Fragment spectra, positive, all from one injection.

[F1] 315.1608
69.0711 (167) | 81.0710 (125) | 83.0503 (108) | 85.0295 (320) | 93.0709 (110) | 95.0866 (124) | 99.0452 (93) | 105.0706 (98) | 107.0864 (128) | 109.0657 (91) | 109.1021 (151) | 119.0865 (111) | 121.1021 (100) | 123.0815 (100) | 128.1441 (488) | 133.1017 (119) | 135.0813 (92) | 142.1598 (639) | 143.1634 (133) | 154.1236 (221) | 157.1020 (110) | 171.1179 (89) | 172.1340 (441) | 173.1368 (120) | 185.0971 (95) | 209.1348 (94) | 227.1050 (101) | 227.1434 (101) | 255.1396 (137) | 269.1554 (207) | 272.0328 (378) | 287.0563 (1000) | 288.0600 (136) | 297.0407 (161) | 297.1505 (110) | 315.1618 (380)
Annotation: Best ion formula, uncertain: C19H23O4+. Some main peaks are unassigned, so the spectrum may be mixed. Retention time: 437 s.

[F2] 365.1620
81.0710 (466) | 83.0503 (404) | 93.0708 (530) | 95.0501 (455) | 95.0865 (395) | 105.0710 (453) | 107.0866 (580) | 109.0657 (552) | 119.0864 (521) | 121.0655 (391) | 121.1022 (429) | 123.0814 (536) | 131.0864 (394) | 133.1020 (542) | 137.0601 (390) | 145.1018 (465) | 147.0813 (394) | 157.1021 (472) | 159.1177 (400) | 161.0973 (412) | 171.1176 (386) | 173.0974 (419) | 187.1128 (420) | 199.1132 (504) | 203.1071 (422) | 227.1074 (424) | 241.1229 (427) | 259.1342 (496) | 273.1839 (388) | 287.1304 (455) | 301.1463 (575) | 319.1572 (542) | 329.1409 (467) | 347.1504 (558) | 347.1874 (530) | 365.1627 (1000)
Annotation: Likely formula C19H24O7 ([M+H]+, ion C19H25O7+). Confidence 0.88. Retention time: 424 s.
Annotated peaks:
  m/z 81.0710 C6H9+
  m/z 83.0503 C5H7O+
  m/z 93.0708 C7H9+
  m/z 95.0501 C6H7O+
  m/z 95.0865 C7H11+
  m/z 105.0710 C8H9+
  m/z 107.0866 C8H11+
  m/z 109.0657 C7H9O+
  m/z 119.0864 C9H11+
  m/z 121.0655 C8H9O+
  m/z 131.0864 C10H11+
  m/z 137.0601 C8H9O2+
  m/z 145.1018 C11H13+
  m/z 147.0813 C10H11O+
  m/z 157.1021 C12H13+
  m/z 159.1177 C12H15+
  m/z 161.0973 C11H13O+
  m/z 171.1176 C13H15+ (loss of C6H10O7)
  m/z 173.0974 C12H13O+ (loss of C7H12O6)
  m/z 187.1128 C13H15O+ (loss of C6H10O6)
  m/z 199.1132 C14H15O+ (loss of C5H10O6)
  m/z 203.1071 C13H15O2+ (loss of C6H10O5)
  m/z 227.1074 C15H15O2+ (loss of C4H10O5)
  m/z 241.1229 C16H17O2+ (loss of C3H8O5)
  m/z 259.1342 C16H19O3+ (loss of C3H6O4)
  m/z 287.1304 C17H19O4+ (loss of C2H6O3)
  m/z 301.1463 C18H21O4+ (loss of CH2O2 + H2O)
  m/z 319.1572 C18H23O5+ (loss of CH2O2)
  m/z 329.1409 C19H21O5+ (loss of 2 H2O)
  m/z 347.1504 C19H23O6+ (loss of H2O)
  m/z 365.1627 C19H25O7+ precursor

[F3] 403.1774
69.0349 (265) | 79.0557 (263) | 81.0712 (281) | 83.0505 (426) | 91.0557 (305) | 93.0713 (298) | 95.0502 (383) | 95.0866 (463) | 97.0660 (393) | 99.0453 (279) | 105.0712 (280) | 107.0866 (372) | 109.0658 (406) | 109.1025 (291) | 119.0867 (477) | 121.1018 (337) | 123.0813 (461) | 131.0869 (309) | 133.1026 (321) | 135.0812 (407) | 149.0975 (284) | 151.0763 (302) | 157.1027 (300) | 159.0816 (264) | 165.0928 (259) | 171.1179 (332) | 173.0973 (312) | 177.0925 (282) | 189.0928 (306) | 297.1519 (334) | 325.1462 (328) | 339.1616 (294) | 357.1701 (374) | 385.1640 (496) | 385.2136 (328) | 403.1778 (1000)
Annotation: The ion is C22H27O7+. Confidence 1.00. Retention time: 419 s.
Annotated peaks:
  m/z 81.0712 C6H9+
  m/z 83.0505 C5H7O+
  m/z 91.0557 C7H7+
  m/z 93.0713 C7H9+
  m/z 95.0502 C6H7O+
  m/z 95.0866 C7H11+
  m/z 97.0660 C6H9O+
  m/z 99.0453 C5H7O2+
  m/z 105.0712 C8H9+
  m/z 107.0866 C8H11+
  m/z 109.0658 C7H9O+
  m/z 109.1025 C8H13+
  m/z 119.0867 C9H11+
  m/z 131.0869 C10H11+
  m/z 149.0975 C10H13O+
  m/z 151.0763 C9H11O2+
  m/z 157.1027 C12H13+
  m/z 159.0816 C11H11O+
  m/z 165.0928 C10H13O2+
  m/z 171.1179 C13H15+
  m/z 173.0973 C12H13O+
  m/z 177.0925 C11H13O2+
  m/z 189.0928 C12H13O2+
  m/z 297.1519 C19H21O3+ (loss of C3H6O4)
  m/z 325.1462 C20H21O4+ (loss of C2H6O3)
  m/z 339.1616 C21H23O4+ (loss of CH2O2 + H2O)
  m/z 357.1701 C21H25O5+ (loss of CH2O2)
  m/z 403.1778 C22H27O7+ precursor

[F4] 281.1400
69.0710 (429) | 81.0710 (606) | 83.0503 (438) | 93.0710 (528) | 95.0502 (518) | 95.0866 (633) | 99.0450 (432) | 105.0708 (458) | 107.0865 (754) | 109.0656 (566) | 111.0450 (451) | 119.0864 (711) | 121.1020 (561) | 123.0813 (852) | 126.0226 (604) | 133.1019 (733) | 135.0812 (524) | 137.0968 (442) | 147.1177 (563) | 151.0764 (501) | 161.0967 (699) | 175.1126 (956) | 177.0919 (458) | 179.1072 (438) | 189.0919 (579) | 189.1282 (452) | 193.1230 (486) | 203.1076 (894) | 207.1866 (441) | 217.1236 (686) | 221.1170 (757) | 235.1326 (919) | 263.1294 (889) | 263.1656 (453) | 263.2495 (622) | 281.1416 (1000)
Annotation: Likely formula C15H20O5 ([M+H]+, ion C15H21O5+). Confidence 0.83. Retention time: 428 s.
Annotated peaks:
  m/z 69.0710 C5H9+
  m/z 81.0710 C6H9+
  m/z 83.0503 C5H7O+ (loss of C10H14O4)
  m/z 93.0710 C7H9+ (loss of C8H12O5)
  m/z 95.0502 C6H7O+ (loss of C9H14O4)
  m/z 95.0866 C7H11+ (loss of C8H10O5)
  m/z 99.0450 C5H7O2+ (loss of C10H14O3)
  m/z 105.0708 C8H9+ (loss of C7H12O5)
  m/z 107.0865 C8H11+ (loss of C7H10O5)
  m/z 109.0656 C7H9O+ (loss of C8H12O4)
  m/z 111.0450 C6H7O2+ (loss of C9H14O3)
  m/z 119.0864 C9H11+ (loss of C6H10O5)
  m/z 137.0968 C9H13O+ (loss of C6H8O4)
  m/z 147.1177 C11H15+ (loss of C4H6O5)
  m/z 151.0764 C9H11O2+ (loss of C6H10O3)
  m/z 161.0967 C11H13O+ (loss of C4H8O4)
  m/z 175.1126 C12H15O+ (loss of C3H6O4)
  m/z 177.0919 C11H13O2+ (loss of C4H8O3)
  m/z 179.1072 C11H15O2+ (loss of C4H6O3)
  m/z 189.0919 C12H13O2+ (loss of C3H8O3)
  m/z 189.1282 C13H17O+ (loss of C2H4O4)
  m/z 193.1230 C12H17O2+ (loss of C3H4O3)
  m/z 203.1076 C13H15O2+ (loss of C2H6O3)
  m/z 217.1236 C14H17O2+ (loss of CH2O2 + H2O)
  m/z 263.1294 C15H19O4+ (loss of H2O)
  m/z 281.1416 C15H21O5+ precursor

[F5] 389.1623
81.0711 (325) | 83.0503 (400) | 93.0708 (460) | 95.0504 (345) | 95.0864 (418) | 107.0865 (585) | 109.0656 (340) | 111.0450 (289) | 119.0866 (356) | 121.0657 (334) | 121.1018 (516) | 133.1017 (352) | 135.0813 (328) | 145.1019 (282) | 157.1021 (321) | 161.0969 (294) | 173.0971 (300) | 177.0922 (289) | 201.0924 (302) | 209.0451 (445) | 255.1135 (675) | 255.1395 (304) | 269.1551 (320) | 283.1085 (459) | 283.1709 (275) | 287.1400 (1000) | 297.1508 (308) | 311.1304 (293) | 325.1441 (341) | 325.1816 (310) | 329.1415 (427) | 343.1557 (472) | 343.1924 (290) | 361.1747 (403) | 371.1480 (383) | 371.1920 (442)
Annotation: Likely formula C21H24O7 ([M+H]+, ion C21H25O7+). Confidence 0.81. Retention time: 416 s.
Annotated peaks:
  m/z 81.0711 C6H9+
  m/z 83.0503 C5H7O+
  m/z 93.0708 C7H9+
  m/z 95.0504 C6H7O+
  m/z 95.0864 C7H11+
  m/z 107.0865 C8H11+
  m/z 109.0656 C7H9O+
  m/z 111.0450 C6H7O2+
  m/z 119.0866 C9H11+
  m/z 121.0657 C8H9O+
  m/z 145.1019 C11H13+
  m/z 157.1021 C12H13+
  m/z 161.0969 C11H13O+
  m/z 173.0971 C12H13O+
  m/z 177.0922 C11H13O2+
  m/z 201.0924 C13H13O2+ (loss of C8H12O5)
  m/z 209.0451 C10H9O5+ (loss of C11H16O2)
  m/z 255.1395 C17H19O2+ (loss of C4H6O5)
  m/z 269.1551 C18H21O2+ (loss of C3H4O5)
  m/z 283.1709 C19H23O2+ (loss of C2H2O5)
  m/z 297.1508 C19H21O3+ (loss of C2H4O4)
  m/z 311.1304 C19H19O4+ (loss of C2H6O3)
  m/z 325.1441 C20H21O4+ (loss of CH2O2 + H2O)
  m/z 329.1415 C19H21O5+ (loss of C2H4O2)
  m/z 343.1557 C20H23O5+ (loss of CH2O2)

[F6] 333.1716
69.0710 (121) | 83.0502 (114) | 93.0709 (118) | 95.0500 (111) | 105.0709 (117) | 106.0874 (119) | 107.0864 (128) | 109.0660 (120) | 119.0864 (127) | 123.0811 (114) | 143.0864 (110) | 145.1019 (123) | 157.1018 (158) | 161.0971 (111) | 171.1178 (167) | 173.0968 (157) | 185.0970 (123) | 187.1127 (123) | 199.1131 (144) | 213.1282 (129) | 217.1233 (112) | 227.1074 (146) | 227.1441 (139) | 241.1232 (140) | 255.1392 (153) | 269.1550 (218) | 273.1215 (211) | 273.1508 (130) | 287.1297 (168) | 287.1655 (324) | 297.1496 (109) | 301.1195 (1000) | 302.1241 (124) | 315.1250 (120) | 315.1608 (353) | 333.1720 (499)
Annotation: Likely formula C19H24O5 ([M+H]+, ion C19H25O5+). This scan alone may not settle the call. Confidence 0.75. Retention time: 411 s.
Annotated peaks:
  m/z 69.0710 C5H9+
  m/z 83.0502 C5H7O+
  m/z 93.0709 C7H9+
  m/z 95.0500 C6H7O+
  m/z 105.0709 C8H9+
  m/z 107.0864 C8H11+
  m/z 109.0660 C7H9O+
  m/z 119.0864 C9H11+
  m/z 143.0864 C11H11+ (loss of C8H14O5)
  m/z 145.1019 C11H13+ (loss of C8H12O5)
  m/z 157.1018 C12H13+ (loss of C7H12O5)
  m/z 161.0971 C11H13O+ (loss of C8H12O4)
  m/z 171.1178 C13H15+ (loss of C6H10O5)
  m/z 173.0968 C12H13O+ (loss of C7H12O4)
  m/z 185.0970 C13H13O+ (loss of C6H12O4)
  m/z 187.1127 C13H15O+ (loss of C6H10O4)
  m/z 199.1131 C14H15O+ (loss of C5H10O4)
  m/z 213.1282 C15H17O+ (loss of C4H8O4)
  m/z 217.1233 C14H17O2+ (loss of C5H8O3)
  m/z 227.1074 C15H15O2+ (loss of C4H10O3)
  m/z 227.1441 C16H19O+ (loss of C3H6O4)
  m/z 241.1232 C16H17O2+ (loss of C3H8O3)
  m/z 255.1392 C17H19O2+ (loss of C2H6O3)
  m/z 269.1550 C18H21O2+ (loss of CH2O2 + H2O)
  m/z 273.1508 C17H21O3+ (loss of C2H4O2)
  m/z 287.1297 C17H19O4+ (loss of C2H6O)
  m/z 287.1655 C18H23O3+ (loss of CH2O2)
  m/z 297.1496 C19H21O3+ (loss of 2 H2O)
  m/z 315.1608 C19H23O4+ (loss of H2O)
  m/z 333.1720 C19H25O5+ precursor

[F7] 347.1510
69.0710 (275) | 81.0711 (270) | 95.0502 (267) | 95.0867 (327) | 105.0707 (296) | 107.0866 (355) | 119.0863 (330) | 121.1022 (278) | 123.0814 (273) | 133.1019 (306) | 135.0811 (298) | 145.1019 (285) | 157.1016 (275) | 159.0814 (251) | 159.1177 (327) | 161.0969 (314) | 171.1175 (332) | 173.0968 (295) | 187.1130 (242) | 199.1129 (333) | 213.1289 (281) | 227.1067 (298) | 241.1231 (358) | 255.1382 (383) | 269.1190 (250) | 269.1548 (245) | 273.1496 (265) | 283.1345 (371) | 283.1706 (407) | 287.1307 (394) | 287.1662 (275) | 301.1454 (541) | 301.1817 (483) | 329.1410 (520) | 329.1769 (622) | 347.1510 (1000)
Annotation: Best ion formula, uncertain: C19H23O6+. This scan alone may not settle the call. Confidence 0.89. Retention time: 424 s.
Annotated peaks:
  m/z 69.0710 C5H9+
  m/z 81.0711 C6H9+
  m/z 95.0502 C6H7O+
  m/z 95.0867 C7H11+
  m/z 105.0707 C8H9+
  m/z 107.0866 C8H11+
  m/z 119.0863 C9H11+
  m/z 145.1019 C11H13+
  m/z 157.1016 C12H13+ (loss of C7H10O6)
  m/z 159.0814 C11H11O+ (loss of C8H12O5)
  m/z 159.1177 C12H15+ (loss of C7H8O6)
  m/z 161.0969 C11H13O+ (loss of C8H10O5)
  m/z 171.1175 C13H15+ (loss of C6H8O6)
  m/z 173.0968 C12H13O+ (loss of C7H10O5)
  m/z 187.1130 C13H15O+ (loss of C6H8O5)
  m/z 199.1129 C14H15O+ (loss of C5H8O5)
  m/z 213.1289 C15H17O+ (loss of C4H6O5)
  m/z 227.1067 C15H15O2+ (loss of C4H8O4)
  m/z 241.1231 C16H17O2+ (loss of C3H6O4)
  m/z 255.1382 C17H19O2+ (loss of C2H4O4)
  m/z 269.1190 C17H17O3+ (loss of C2H6O3)
  m/z 269.1548 C18H21O2+ (loss of CH2O4)
  m/z 273.1496 C17H21O3+ (loss of C2H2O3)
  m/z 283.1345 C18H19O3+ (loss of CH2O2 + H2O)
  m/z 287.1307 C17H19O4+ (loss of C2H4O2)
  m/z 301.1454 C18H21O4+ (loss of CH2O2)
  m/z 329.1410 C19H21O5+ (loss of H2O)
  m/z 347.1510 C19H23O6+ precursor

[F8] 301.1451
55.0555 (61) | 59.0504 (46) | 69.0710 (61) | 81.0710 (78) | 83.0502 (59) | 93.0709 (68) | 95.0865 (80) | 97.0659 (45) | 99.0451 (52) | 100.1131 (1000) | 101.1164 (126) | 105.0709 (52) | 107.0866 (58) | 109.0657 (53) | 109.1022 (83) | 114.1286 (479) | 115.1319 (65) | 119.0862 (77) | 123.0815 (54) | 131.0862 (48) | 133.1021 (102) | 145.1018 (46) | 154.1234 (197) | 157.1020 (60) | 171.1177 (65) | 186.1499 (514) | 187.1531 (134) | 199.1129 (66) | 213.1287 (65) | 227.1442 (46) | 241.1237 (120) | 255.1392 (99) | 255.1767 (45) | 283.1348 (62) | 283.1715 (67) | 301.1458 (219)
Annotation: The ion is C18H21O4+. This scan alone may not settle the call. Some main peaks are unassigned, so the spectrum may be mixed. Retention time: 444 s.

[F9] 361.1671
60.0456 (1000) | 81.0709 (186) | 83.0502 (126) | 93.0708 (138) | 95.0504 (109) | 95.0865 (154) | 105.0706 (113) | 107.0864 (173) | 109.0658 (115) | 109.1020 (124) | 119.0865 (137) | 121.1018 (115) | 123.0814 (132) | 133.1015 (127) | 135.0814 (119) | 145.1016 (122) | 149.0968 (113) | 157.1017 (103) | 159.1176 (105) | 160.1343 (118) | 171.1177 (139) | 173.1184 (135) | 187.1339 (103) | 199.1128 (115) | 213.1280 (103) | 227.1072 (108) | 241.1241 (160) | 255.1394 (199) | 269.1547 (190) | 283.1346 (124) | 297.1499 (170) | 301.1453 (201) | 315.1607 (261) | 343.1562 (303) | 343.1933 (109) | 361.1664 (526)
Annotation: Likely formula C20H24O6 ([M+H]+, ion C20H25O6+). Confidence 0.88. Retention time: 415 s.
Annotated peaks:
  m/z 81.0709 C6H9+
  m/z 83.0502 C5H7O+
  m/z 93.0708 C7H9+
  m/z 95.0504 C6H7O+
  m/z 95.0865 C7H11+
  m/z 105.0706 C8H9+
  m/z 107.0864 C8H11+
  m/z 109.0658 C7H9O+
  m/z 109.1020 C8H13+
  m/z 119.0865 C9H11+
  m/z 145.1016 C11H13+
  m/z 149.0968 C10H13O+
  m/z 157.1017 C12H13+
  m/z 159.1176 C12H15+
  m/z 171.1177 C13H15+ (loss of C7H10O6)
  m/z 173.1184 C9H17O3+ (loss of C11H8O3)
  m/z 187.1339 C10H19O3+ (loss of C10H6O3)
  m/z 199.1128 C14H15O+ (loss of C6H10O5)
  m/z 213.1280 C15H17O+ (loss of C5H8O5)
  m/z 227.1072 C15H15O2+ (loss of C5H10O4)
  m/z 241.1241 C16H17O2+ (loss of C4H8O4)
  m/z 255.1394 C17H19O2+ (loss of C3H6O4)
  m/z 269.1547 C18H21O2+ (loss of C2H4O4)
  m/z 283.1346 C18H19O3+ (loss of C2H6O3)
  m/z 297.1499 C19H21O3+ (loss of CH2O2 + H2O)
  m/z 301.1453 C18H21O4+ (loss of C2H4O2)
  m/z 315.1607 C19H23O4+ (loss of CH2O2)
  m/z 343.1562 C20H23O5+ (loss of H2O)
  m/z 361.1664 C20H25O6+ precursor

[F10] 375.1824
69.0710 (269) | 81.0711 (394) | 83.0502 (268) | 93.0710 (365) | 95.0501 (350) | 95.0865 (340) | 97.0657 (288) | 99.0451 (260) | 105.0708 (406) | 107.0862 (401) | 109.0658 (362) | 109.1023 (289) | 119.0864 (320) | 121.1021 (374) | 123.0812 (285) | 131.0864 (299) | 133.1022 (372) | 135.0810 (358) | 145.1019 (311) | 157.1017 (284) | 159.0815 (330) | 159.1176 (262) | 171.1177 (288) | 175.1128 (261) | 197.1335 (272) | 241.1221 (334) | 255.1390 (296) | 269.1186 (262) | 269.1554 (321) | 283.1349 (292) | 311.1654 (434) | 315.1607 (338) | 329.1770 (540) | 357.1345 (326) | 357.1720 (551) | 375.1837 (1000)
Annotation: Likely formula C21H26O6 ([M+H]+, ion C21H27O6+). Confidence 0.83. Retention time: 431 s.
Annotated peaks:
  m/z 69.0710 C5H9+
  m/z 81.0711 C6H9+
  m/z 83.0502 C5H7O+
  m/z 93.0710 C7H9+
  m/z 95.0501 C6H7O+
  m/z 95.0865 C7H11+
  m/z 97.0657 C6H9O+
  m/z 99.0451 C5H7O2+
  m/z 105.0708 C8H9+
  m/z 107.0862 C8H11+
  m/z 109.0658 C7H9O+
  m/z 109.1023 C8H13+
  m/z 119.0864 C9H11+
  m/z 131.0864 C10H11+
  m/z 145.1019 C11H13+
  m/z 157.1017 C12H13+
  m/z 159.0815 C11H11O+
  m/z 159.1176 C12H15+
  m/z 171.1177 C13H15+
  m/z 175.1128 C12H15O+
  m/z 197.1335 C15H17+ (loss of C6H10O6)
  m/z 255.1390 C17H19O2+ (loss of C4H8O4)
  m/z 269.1186 C17H17O3+ (loss of C4H10O3)
  m/z 269.1554 C18H21O2+ (loss of C3H6O4)
  m/z 283.1349 C18H19O3+ (loss of C3H8O3)
  m/z 311.1654 C20H23O3+ (loss of CH2O2 + H2O)
  m/z 315.1607 C19H23O4+ (loss of C2H4O2)
  m/z 329.1770 C20H25O4+ (loss of CH2O2)
  m/z 357.1720 C21H25O5+ (loss of H2O)
  m/z 375.1837 C21H27O6+ precursor
Ranked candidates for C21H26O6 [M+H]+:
  CC(C)C12OC1C1OC13C1(C)CCC4=C(COC4=O)C1CC1OC13C2(C)O, p=4%
  CC(C)C12OC1C1OC13C1(OC1CC1(C)C4=C(CCC13C)C(=O)OC4)C2O, p=4%
  COC1C2(C(C)C)OC2C2OC23C2(C)CCC4=C(COC4=O)C2CC2OC213, p=3%
  CC1OC(=O)C2=C1C1CC3OC34C(O)C3(C(C)C)OC3C3OC34C1(C)CC2, p=3%
  other, p=86%

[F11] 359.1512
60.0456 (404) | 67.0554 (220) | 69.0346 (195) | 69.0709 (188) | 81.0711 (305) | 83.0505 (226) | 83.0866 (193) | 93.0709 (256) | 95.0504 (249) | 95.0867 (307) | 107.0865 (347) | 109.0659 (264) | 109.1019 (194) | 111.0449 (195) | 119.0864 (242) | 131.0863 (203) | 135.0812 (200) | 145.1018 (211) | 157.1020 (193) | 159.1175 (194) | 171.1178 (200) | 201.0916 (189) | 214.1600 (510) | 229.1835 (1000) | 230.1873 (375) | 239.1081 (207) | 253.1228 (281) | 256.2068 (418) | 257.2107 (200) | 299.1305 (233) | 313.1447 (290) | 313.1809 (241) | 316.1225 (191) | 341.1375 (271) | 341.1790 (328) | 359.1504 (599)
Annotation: Likely formula C20H22O6 ([M+H]+, ion C20H23O6+). Confidence 0.85. Retention time: 423 s.
Annotated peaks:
  m/z 67.0554 C5H7+
  m/z 69.0346 C4H5O+
  m/z 69.0709 C5H9+
  m/z 81.0711 C6H9+
  m/z 83.0505 C5H7O+
  m/z 83.0866 C6H11+
  m/z 93.0709 C7H9+
  m/z 95.0504 C6H7O+
  m/z 95.0867 C7H11+
  m/z 107.0865 C8H11+
  m/z 109.0659 C7H9O+
  m/z 109.1019 C8H13+
  m/z 111.0449 C6H7O2+
  m/z 119.0864 C9H11+
  m/z 131.0863 C10H11+
  m/z 145.1018 C11H13+
  m/z 157.1020 C12H13+
  m/z 159.1175 C12H15+
  m/z 171.1178 C13H15+ (loss of C7H8O6)
  m/z 201.0916 C13H13O2+ (loss of C7H10O4)
  m/z 239.1081 C16H15O2+ (loss of C4H8O4)
  m/z 253.1228 C17H17O2+ (loss of C3H6O4)
  m/z 299.1305 C18H19O4+ (loss of C2H4O2)
  m/z 313.1447 C19H21O4+ (loss of CH2O2)
  m/z 359.1504 C20H23O6+ precursor

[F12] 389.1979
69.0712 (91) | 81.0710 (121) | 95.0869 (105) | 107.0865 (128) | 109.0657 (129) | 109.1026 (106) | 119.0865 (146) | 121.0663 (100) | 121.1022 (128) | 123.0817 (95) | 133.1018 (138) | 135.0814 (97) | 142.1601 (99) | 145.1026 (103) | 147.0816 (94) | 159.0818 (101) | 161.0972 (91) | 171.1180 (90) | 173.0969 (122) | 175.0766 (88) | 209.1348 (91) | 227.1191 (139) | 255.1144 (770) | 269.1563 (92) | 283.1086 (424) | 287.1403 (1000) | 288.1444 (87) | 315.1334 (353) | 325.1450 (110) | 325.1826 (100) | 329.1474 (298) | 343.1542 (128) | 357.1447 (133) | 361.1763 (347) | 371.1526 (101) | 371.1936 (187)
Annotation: Likely formula C22H28O6 ([M+H]+, ion C22H29O6+). Retention time: 409 s.

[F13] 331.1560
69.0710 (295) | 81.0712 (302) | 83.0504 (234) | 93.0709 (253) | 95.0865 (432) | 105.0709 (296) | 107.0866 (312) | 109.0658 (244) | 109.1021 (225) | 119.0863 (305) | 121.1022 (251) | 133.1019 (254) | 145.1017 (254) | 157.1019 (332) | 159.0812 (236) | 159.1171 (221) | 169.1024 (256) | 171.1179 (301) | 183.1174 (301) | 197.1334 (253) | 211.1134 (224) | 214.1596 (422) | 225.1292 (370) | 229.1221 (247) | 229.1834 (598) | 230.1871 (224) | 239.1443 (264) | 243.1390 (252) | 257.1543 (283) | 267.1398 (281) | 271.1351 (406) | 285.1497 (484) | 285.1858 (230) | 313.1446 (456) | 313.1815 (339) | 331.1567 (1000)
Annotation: Likely formula C19H22O5 ([M+H]+, ion C19H23O5+). Confidence 0.94. Retention time: 416 s.
Annotated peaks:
  m/z 69.0710 C5H9+
  m/z 81.0712 C6H9+
  m/z 83.0504 C5H7O+
  m/z 93.0709 C7H9+
  m/z 95.0865 C7H11+
  m/z 105.0709 C8H9+
  m/z 107.0866 C8H11+
  m/z 109.0658 C7H9O+
  m/z 109.1021 C8H13+
  m/z 119.0863 C9H11+
  m/z 145.1017 C11H13+ (loss of C8H10O5)
  m/z 157.1019 C12H13+ (loss of C7H10O5)
  m/z 159.0812 C11H11O+ (loss of C8H12O4)
  m/z 159.1171 C12H15+ (loss of C7H8O5)
  m/z 169.1024 C13H13+ (loss of C6H10O5)
  m/z 171.1179 C13H15+ (loss of C6H8O5)
  m/z 183.1174 C14H15+ (loss of C5H8O5)
  m/z 197.1334 C15H17+ (loss of C4H6O5)
  m/z 211.1134 C15H15O+ (loss of C4H8O4)
  m/z 225.1292 C16H17O+ (loss of C3H6O4)
  m/z 239.1443 C17H19O+ (loss of C2H4O4)
  m/z 243.1390 C16H19O2+ (loss of C3H4O3)
  m/z 257.1543 C17H21O2+ (loss of C2H2O3)
  m/z 267.1398 C18H19O2+ (loss of CH2O2 + H2O)
  m/z 271.1351 C17H19O3+ (loss of C2H4O2)
  m/z 285.1497 C18H21O3+ (loss of CH2O2)
  m/z 313.1446 C19H21O4+ (loss of H2O)
  m/z 331.1567 C19H23O5+ precursor

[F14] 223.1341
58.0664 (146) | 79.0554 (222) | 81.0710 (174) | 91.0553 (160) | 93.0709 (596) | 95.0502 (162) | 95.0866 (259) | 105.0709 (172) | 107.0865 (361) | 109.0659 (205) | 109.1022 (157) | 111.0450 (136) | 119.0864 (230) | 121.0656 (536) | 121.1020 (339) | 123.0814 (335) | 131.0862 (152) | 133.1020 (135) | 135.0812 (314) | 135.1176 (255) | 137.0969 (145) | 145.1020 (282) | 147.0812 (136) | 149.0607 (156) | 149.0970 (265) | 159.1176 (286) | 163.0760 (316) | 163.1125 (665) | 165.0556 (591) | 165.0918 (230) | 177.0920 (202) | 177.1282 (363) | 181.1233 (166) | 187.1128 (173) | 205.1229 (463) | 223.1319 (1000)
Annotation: Neutral losses: H2O to 205.1229, CH2O2 to 177.1282, C2H4O2 to 163.1125, CH2O2 + H2O to 159.1176. Low-mass fragments fit 159.1176 C12H15+, 145.1020 C11H13+, 135.1176 C10H15+, 131.0862 C10H11+, 121.0656 C8H9O+, 119.0864 C9H11+, 111.0450 C6H7O2+, 109.1022 C8H13+, 109.0659 C7H9O+, 107.0865 C8H11+, 105.0709 C8H9+, 95.0866 C7H11+, 95.0502 C6H7O+, 93.0709 C7H9+, 91.0553 C7H7+, 81.0710 C6H9+, 79.0554 C6H7+, 58.0664 C3H8N+. Commonly read as 91.0553 (benzyl or tropylium), though other structures fit. Retention time: 422 s.

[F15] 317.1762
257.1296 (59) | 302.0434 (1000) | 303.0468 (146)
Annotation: Best ion formula, uncertain: C19H25O4+. This scan alone may not settle the call. Retention time: 438 s.

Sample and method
Source given for the study: environmental samples
Run details: extract: PPL solid-phase extraction; method: laboratory 12; material: algae extract 45% in marine DOM
Project: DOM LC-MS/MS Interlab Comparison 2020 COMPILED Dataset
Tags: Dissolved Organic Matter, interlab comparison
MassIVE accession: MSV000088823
